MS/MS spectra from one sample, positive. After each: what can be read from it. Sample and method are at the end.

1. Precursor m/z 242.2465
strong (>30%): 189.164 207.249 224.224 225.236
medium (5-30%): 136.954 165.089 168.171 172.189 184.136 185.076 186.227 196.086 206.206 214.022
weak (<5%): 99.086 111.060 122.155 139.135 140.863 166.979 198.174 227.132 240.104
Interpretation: Ion formula probably C15H32NO+. A better scan would help confirm this. Much of the strong signal is not assigned to this ion. It comes off at 18.6 min.

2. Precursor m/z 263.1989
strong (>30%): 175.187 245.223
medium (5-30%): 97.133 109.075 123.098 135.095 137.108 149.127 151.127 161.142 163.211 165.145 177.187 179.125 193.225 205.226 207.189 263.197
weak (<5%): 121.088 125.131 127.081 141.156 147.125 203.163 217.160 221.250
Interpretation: Composition C17H27O2+; not identified further. A better scan would help confirm this. Much of the strong signal is not assigned to this ion. It comes off at 18.8 min.

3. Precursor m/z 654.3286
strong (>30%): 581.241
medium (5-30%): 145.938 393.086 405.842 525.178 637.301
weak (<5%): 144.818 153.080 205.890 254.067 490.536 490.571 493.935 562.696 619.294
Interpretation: Ion formula probably C33H54NO8P2+. It comes off at 18.9 min.
Ranked candidates for C33H50O8P2 [M+NH4]+: CC(C)(C)c1ccc(OP2(=O)OCC3(CO2)COP(=O)(Oc2ccc(C(C)(C)C)cc2C(C)(C)C)OC3)c(C(C)(C)C)c1, p=0.33 | something else, p=0.67
Assigned peaks: 637.301 C33H51O8P2+ | 619.294 C33H49O7P2+ | 581.241 C29H43O8P2+ | 525.178 C25H35O8P2+ | 393.086 C15H23O8P2+

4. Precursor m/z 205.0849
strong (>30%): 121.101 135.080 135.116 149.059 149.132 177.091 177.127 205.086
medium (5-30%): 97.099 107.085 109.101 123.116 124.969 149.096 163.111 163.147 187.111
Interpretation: Composition C12H13O3+; not identified further. It comes off at 18.6 min.

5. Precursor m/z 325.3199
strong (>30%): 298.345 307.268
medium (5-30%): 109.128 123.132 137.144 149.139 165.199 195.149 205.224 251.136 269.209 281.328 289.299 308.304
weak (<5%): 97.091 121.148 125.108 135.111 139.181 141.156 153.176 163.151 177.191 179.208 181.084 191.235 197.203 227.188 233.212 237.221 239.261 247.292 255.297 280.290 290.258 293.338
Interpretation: Mass differences fit 2 H2O to 289.299. No confident formula. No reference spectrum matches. It comes off at 18.9 min.

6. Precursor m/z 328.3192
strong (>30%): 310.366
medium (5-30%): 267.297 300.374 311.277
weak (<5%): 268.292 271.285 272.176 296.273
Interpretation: Composition C20H42NO2+; not identified further. Much of the strong signal is not assigned to this ion. It comes off at 19.2 min.

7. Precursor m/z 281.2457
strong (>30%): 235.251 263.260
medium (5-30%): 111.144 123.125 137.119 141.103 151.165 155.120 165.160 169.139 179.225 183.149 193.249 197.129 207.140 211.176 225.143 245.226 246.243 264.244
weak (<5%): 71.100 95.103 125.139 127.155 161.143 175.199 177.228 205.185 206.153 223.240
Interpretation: Ion formula probably C18H33O2+. Much of the strong signal is not assigned to this ion. It comes off at 18.9 min.

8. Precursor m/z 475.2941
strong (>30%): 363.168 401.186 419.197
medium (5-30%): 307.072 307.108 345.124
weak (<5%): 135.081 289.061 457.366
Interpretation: Ion formula probably C28H44O4P+. Much of the strong signal is not assigned to this ion. It comes off at 18.9 min.

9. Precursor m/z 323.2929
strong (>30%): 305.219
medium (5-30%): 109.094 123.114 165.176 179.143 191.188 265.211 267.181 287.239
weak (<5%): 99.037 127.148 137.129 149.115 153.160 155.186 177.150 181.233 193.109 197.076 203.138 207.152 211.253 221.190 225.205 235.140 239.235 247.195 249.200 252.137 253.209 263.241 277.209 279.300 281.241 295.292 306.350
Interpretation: Composition C21H39O2+; not identified further. A better scan would help confirm this. Much of the strong signal is not assigned to this ion. It comes off at 18.7 min.

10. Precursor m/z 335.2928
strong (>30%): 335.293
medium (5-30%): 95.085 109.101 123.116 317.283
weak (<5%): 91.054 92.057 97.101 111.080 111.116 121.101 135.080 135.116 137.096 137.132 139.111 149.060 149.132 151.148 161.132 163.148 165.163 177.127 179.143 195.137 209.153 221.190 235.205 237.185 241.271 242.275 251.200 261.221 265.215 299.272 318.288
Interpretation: Likely formula C22H38O2 ([M+H]+, ion C22H39O2+). It comes off at 18.7 min.
Assigned peaks: 335.293 C22H39O2+ (precursor) | 317.283 C22H37O+ | 299.272 C22H35+ | 265.215 C17H29O2+ | 261.221 C18H29O+ | 251.200 C16H27O2+ | 237.185 C15H25O2+ | 235.205 C16H27O+ | 221.190 C15H25O+ | 209.153 C13H21O2+ | 195.137 C12H19O2+ | 179.143 C12H19O+ | 177.127 C12H17O+ | 165.163 C12H21+ | 163.148 C12H19+ | 161.132 C12H17+ | 151.148 C11H19+ | 149.132 C11H17+ | 139.111 C9H15O+ | 137.132 C10H17+ | 137.096 C9H13O+ | 135.116 C10H15+ | 135.080 C9H11O+ | 123.116 C9H15+ | 121.101 C9H13+ | 111.116 C8H15+ | 111.080 C7H11O+ | 109.101 C8H13+ | 97.101 C7H13+ | 95.085 C7H11+ | 91.054 C7H7+

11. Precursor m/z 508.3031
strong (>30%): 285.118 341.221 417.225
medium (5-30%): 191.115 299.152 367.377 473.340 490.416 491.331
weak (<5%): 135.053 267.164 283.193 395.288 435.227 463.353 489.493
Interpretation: Composition C31H42NO5+; not identified further. A better scan would help confirm this. Much of the strong signal is not assigned to this ion. It comes off at 19.2 min.

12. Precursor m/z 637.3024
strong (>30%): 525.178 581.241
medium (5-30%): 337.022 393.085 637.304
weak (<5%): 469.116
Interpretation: Mass differences fit C4H8 to 581.241. Candidate ion formulas, none certain: C29H49O15+ (92% of fragment height). If right, neutral C29H48O15, [M+H]+. Assuming C29H49O15+: assigned ions: 581.241 C25H41O15+, 525.178 C21H33O15+, 393.085 C11H21O15+, 337.022 C7H13O15+. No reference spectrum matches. It comes off at 18.7 min.

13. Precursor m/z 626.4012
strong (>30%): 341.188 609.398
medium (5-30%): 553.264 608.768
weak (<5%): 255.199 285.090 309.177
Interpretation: Composition C37H56NO7+; not identified further. Class: Benzene and substituted derivatives. A better scan would help confirm this. It comes off at 18.3 min.
Assigned peaks: 609.398 C37H55NO6+• | 341.188 C25H25O+

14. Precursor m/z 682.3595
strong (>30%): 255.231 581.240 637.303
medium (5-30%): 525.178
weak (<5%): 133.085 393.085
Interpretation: Mass differences fit C2H7N to 637.303. Candidate ion formulas, none certain: C31H56NO15+ (100% of fragment height). Assuming C31H56NO15+: fragment formulas: 637.303 C29H49O15+, 581.240 C25H41O15+, 525.178 C21H33O15+, 255.231 C16H31O2+. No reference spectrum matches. It comes off at 18.1 min.

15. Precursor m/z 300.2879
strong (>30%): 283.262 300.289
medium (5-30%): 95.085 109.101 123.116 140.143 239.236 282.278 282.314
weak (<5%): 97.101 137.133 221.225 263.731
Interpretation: Tentatively Palmitoylethanolamide, CCCCCCCCCCCCCCCC(=O)NCCO or a related isomer (C18H37NO2, [M+H]+). It comes off at 19.2 min.
Ranked candidates for C18H37NO2 [M+H]+: Palmitoylethanolamide, CCCCCCCCCCCCCCCC(=O)NCCO, p=0.59 | 2-aminoethyl hexadecanoate, CCCCCCCCCCCCCCCC(=O)OCCN, p=0.03 | something else, p=0.38
Assigned peaks: 300.289 C18H38NO2+ (precursor) | 283.262 C18H35O2+ | 282.278 C18H36NO+ | 239.236 C16H31O+ | 140.143 C9H18N+ | 123.116 C9H15+ | 109.101 C8H13+ | 95.085 C7H11+

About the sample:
Source: Homo sapiens
Acquired on: LTQ Orbitrap Velos
Run details: material: primary human microvascular endothelial cells; time: 36 h; extract: MPLEx chloroform phase (lipids); treatment: icMERS-CoV infection; method: lipidomics, positive mode, HSS T3 column, LTQ Orbitrap Velos
Dataset: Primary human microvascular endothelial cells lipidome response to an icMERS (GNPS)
Keywords: omics, lipidomics, MERS-CoV
